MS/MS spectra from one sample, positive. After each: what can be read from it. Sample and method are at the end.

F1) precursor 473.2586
1. 77.057;5
2. 89.060;17 = C4H9O2+
3. 103.038;48 = C4H7O3+
4. 115.041;4
5. 121.085;4 = C5H13O3+
6. 131.069;6 = C6H11O3+
7. 133.083;28
8. 175.096;5 = C8H15O4+
9. 176.106;5
10. 177.113;35 = C8H17O4+
11. 181.040;4
12. 191.092;18 = C8H15O5+
13. 193.041;5
14. 209.104;6
15. 221.134;4 = C17H17+
16. 235.113;10 = C17H15O+
17. 237.134;7 = C10H21O6+
18. 265.162;10 = C12H25O6+
19. 279.147;12
20. 313.187;5 = C13H29O8+
21. 315.164;4 = C12H27O9+
22. 339.203;5 = C15H31O8+
23. 368.187;5
24. 385.203;4
25. 455.244;10
26. 459.281;55
27. 471.244;5
28. 473.259;100 = C20H41O12+ (precursor)
Annotation: Composition C20H41O12+; not identified further. Confidence 0.95. It comes off at 163 s.

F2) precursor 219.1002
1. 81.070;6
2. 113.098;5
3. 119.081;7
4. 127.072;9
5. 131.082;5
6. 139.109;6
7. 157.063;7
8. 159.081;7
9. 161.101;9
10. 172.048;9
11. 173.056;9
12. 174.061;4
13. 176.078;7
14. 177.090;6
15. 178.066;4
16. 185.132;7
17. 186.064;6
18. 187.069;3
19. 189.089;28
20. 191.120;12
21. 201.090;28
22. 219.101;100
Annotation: Composition C13H15O3+; not identified further. This scan alone may not settle the call. It comes off at 161 s.

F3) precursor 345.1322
1. 133.100;9 = C10H13+
2. 154.083;7
3. 163.074;10 = C10H11O2+
4. 169.100;7 = C13H13+
5. 173.090;15
6. 181.048;42 = C9H9O4+
7. 182.056;7
8. 185.169;11
9. 211.074;66 = C14H11O2+
10. 212.077;8
11. 213.158;11
12. 214.163;7
13. 225.091;31 = C15H13O2+
14. 234.069;8
15. 239.115;9
16. 243.169;7
17. 245.093;8
18. 247.084;8
19. 249.089;7 = C17H13O2+ loss of C2H8O4
20. 249.115;7
21. 263.107;8 = C18H15O2+ loss of CH6O4
22. 267.100;19 = C17H15O3+ loss of C2H6O3
23. 273.095;12
24. 291.100;21 = C19H15O3+ loss of 3 H2O
25. 309.111;100 = C19H17O4+ loss of 2 H2O
26. 310.117;21
27. 327.122;12 = C19H19O5+ loss of H2O
28. 343.184;8
Annotation: C19H21O6+; most likely C19H20O6 as [M+H]+. No structure assigned. Confidence 0.84. It comes off at 163 s.

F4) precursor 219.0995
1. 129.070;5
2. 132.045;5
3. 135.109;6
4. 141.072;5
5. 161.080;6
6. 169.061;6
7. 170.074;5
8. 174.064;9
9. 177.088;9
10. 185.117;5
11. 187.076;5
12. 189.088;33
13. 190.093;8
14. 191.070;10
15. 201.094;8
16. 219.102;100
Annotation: Composition C13H15O3+; not identified further. This scan alone may not settle the call. It comes off at 162 s.

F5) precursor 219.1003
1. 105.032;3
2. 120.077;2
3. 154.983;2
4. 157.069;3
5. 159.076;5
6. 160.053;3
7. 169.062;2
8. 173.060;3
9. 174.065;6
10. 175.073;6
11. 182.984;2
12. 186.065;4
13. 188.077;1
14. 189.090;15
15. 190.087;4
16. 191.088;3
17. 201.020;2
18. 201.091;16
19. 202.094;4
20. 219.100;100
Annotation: Composition C13H15O3+; not identified further. This scan alone may not settle the call. It comes off at 165 s.

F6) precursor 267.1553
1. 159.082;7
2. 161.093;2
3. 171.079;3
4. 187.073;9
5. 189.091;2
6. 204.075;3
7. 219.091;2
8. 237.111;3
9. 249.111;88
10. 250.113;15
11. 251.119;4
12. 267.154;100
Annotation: Composition C13H24NaO4+; not identified further. This scan alone may not settle the call. Some main peaks are unassigned, so the spectrum may be mixed. It comes off at 157 s.

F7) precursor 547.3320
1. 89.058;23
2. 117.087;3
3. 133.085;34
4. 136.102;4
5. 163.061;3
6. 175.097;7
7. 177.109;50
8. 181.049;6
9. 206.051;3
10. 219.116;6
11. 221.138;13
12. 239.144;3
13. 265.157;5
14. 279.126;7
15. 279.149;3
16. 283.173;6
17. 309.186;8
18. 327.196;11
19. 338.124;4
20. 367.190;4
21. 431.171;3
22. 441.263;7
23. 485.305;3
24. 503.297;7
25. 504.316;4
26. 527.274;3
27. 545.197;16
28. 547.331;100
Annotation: Composition C24H51O13+; not identified further. This scan alone may not settle the call. It comes off at 166 s.

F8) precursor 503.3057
1. 89.058;9
2. 131.070;3 = C6H11O3+
3. 133.085;48 = C6H13O3+ (*CCOCCOCCO)
4. 134.091;6
5. 161.047;2
6. 175.091;3
7. 177.111;43 = C8H17O4+ (*CCOCCOCCOCCO)
8. 178.119;5
9. 181.048;4 = C9H9O4+
10. 192.074;2
11. 205.091;3
12. 219.120;2
13. 221.133;8 = C17H17+
14. 235.134;2 = C14H19O3+
15. 239.146;5
16. 261.107;3
17. 263.253;2
18. 265.162;5
19. 279.122;7
20. 283.179;3
21. 309.187;3
22. 328.210;3
23. 353.212;3
24. 415.257;6 = C18H39O10+ (*OCCOCCOCCOCCOCCOCCOCCOCCOCCO)
25. 431.184;2
26. 459.285;6
27. 460.279;5
28. 503.306;100 = C22H47O12+ (precursor)
Annotation: Likely undecaethylene glycol, OCCOCCOCCOCCOCCOCCOCCOCCOCCOCCOCCO (C22H46O12, [M+H]+). Class: Organooxygen compounds. Confidence 0.83. It comes off at 160 s.
Ranked candidates for C22H46O12 [M+H]+: undecaethylene glycol, OCCOCCOCCOCCOCCOCCOCCOCCOCCOCCOCCO 83% | other 17%

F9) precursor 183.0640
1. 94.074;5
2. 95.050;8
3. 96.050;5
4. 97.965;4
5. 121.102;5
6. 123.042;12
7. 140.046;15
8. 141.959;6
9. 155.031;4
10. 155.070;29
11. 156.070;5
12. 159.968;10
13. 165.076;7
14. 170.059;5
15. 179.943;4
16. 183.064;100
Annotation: Composition C9H11O4+; not identified further. This scan alone may not settle the call. It comes off at 160 s.

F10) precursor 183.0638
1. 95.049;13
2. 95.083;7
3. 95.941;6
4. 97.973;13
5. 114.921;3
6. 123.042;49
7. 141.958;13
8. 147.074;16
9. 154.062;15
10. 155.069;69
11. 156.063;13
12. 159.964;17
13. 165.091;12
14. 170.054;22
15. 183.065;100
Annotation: Composition C9H11O4+; not identified further. This scan alone may not settle the call. It comes off at 156 s.

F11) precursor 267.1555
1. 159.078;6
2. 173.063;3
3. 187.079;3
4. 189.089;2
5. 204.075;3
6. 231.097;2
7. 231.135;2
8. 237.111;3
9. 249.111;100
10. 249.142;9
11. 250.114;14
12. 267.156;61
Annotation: Composition C13H24NaO4+; not identified further. Some main peaks are unassigned, so the spectrum may be mixed. It comes off at 158 s.

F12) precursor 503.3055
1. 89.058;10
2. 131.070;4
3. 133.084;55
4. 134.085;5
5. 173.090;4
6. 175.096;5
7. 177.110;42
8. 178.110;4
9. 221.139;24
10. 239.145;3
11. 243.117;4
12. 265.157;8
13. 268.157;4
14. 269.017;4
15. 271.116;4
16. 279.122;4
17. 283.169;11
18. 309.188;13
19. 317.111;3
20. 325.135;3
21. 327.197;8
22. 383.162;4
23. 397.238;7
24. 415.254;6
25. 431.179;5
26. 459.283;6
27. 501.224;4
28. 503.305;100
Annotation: Composition C22H47O12+; not identified further. It comes off at 159 s.

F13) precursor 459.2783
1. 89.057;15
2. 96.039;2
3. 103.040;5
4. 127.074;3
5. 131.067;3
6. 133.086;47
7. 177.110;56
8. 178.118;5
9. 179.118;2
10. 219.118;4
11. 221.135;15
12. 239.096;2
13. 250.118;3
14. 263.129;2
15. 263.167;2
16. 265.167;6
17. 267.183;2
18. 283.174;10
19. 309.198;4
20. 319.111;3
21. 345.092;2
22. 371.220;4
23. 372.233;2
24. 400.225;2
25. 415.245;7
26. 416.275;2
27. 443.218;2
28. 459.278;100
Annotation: Composition C20H43O11+; not identified further. This scan alone may not settle the call. It comes off at 157 s.

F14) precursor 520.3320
1. 86.097;2
2. 89.059;4 = C4H9O2+ (*CCOCCO)
3. 103.036;3
4. 131.070;2
5. 133.085;17 = C6H13O3+ (*CCOCCOCCO)
6. 163.036;2
7. 177.108;14
8. 181.049;3 = C9H9O4+
9. 185.089;2
10. 201.103;2
11. 219.106;3
12. 221.128;3
13. 243.105;3
14. 267.156;3 = C15H23O4+
15. 283.177;3
16. 289.077;2
17. 309.114;3
18. 309.190;3
19. 327.198;2
20. 425.166;2
21. 459.266;2
22. 460.271;3 = C19H42NO11+ loss of C3H8O
23. 485.365;2
24. 503.305;71 = C22H47O12+ loss of NH3
25. 504.309;17
26. 505.311;4
27. 518.226;3
28. 520.334;100 = C22H50NO12+ (precursor)
Annotation: Likely undecaethylene glycol, OCCOCCOCCOCCOCCOCCOCCOCCOCCOCCOCCO (C22H46O12, [M+NH4]+). Class: Organooxygen compounds. Confidence 0.80. It comes off at 160 s.
Ranked candidates for C22H46O12 [M+NH4]+: undecaethylene glycol, OCCOCCOCCOCCOCCOCCOCCOCCOCCOCCOCCO 80% | other 20%

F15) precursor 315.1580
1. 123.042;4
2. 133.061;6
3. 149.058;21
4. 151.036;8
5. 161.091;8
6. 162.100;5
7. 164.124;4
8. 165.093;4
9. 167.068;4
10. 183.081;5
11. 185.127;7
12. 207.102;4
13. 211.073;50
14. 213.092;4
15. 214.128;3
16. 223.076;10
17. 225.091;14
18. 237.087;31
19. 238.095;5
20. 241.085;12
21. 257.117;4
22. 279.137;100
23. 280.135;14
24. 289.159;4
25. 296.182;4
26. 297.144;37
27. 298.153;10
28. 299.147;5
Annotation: Composition C19H23O4+; not identified further. This scan alone may not settle the call. It comes off at 164 s.

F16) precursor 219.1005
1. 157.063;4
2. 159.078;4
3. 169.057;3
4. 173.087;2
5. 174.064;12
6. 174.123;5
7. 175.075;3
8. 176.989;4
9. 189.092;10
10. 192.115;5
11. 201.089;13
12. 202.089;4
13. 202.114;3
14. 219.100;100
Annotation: Composition C13H15O3+; not identified further. This scan alone may not settle the call. It comes off at 163 s.

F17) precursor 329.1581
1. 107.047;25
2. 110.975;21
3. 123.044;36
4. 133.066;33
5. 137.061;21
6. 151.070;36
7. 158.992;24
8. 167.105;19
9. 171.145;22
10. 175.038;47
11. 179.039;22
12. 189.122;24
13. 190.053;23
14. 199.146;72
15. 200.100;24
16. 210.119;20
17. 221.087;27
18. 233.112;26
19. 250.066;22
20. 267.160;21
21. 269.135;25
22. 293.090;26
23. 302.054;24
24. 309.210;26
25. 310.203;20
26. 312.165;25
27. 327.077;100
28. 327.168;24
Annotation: Ion formula probably C16H25O7+. Some main peaks are unassigned, so the spectrum may be mixed. It comes off at 156 s.

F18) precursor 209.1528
1. 83.046;4
2. 97.065;18 = C6H9O+
3. 99.079;13
4. 109.100;87 = C8H13+
5. 111.075;25
6. 124.081;14
7. 127.073;23
8. 131.084;12
9. 133.099;18
10. 149.131;21
11. 153.091;43 = C9H13O2+ loss of C4H8
12. 166.126;12
13. 173.130;16
14. 191.143;54 = C13H19O+ loss of H2O
15. 192.155;16
16. 209.152;100 = C13H21O2+ (precursor)
Annotation: C13H21O2+; most likely C13H20O2 as [M+H]+. No structure assigned. Confidence 0.88. It comes off at 158 s.
Ranked candidates for C13H20O2 [M+H]+: CC(=O)C=CC12OC1(C)CCCC2(C)C 38% | 4,5-Dihydro-8,9-dehydrotheaspirone, CC1=CCC2(O1)C(C)CC(=O)CC2(C)C 4% | 2,2,8,8-tetramethyl-1,7-dioxaspiro[5.5]undeca-3,9-diene, CC1(C)C=CCC2(CC=CC(C)(C)O2)O1 4% | other 54%

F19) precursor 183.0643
1. 95.049;13 = C6H7O+ loss of C3H4O3
2. 105.043;5
3. 123.044;24 = C7H7O2+ loss of C2H4O2
4. 131.970;4
5. 139.019;4
6. 140.045;13
7. 141.958;5
8. 155.070;32 = C8H11O3+ loss of CO
9. 155.971;3
10. 156.073;4
11. 159.968;10
12. 169.043;4
13. 170.061;6
14. 183.065;100 = C9H11O4+ (precursor)
Annotation: Likely Syringaldehyde, COc1cc(C=O)cc(OC)c1O (C9H10O4, [M+H]+). Confidence 0.80. It comes off at 159 s.
Ranked candidates for C9H10O4 [M+H]+: Syringaldehyde, COc1cc(C=O)cc(OC)c1O 80% | other 20%

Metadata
Sample origin: Homo sapiens
MS platform: maXis
Preparation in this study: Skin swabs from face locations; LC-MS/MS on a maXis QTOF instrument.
Material: facial skin swab
Treatment: Colgate facial cleanser
Time: day 1, 0 hours after first use
Title: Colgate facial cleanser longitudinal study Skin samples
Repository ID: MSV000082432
